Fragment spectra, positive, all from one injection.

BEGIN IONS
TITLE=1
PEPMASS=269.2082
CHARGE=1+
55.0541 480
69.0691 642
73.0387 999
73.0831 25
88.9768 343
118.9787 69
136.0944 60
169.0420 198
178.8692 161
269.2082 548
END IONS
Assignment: Fragments with one fitting formula: 69.0691 C5H9+, 55.0541 C4H7+. No formula scored well. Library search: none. Observed at 97.2 min.

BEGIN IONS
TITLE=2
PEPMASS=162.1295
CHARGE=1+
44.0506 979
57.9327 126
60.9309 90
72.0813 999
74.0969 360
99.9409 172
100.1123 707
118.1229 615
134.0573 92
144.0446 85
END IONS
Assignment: Fragments with one fitting formula: 100.1123 C6H14N+. No formula scored well. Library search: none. Observed at 97.2 min.

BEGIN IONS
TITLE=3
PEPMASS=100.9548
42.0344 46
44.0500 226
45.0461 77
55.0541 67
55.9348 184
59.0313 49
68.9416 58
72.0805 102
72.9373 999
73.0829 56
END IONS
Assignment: No formula scored well. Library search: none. Observed at 97.5 min.

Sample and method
Source: Homo sapiens
Instrument: 6545 Q-TOF LC/MS
Dataset: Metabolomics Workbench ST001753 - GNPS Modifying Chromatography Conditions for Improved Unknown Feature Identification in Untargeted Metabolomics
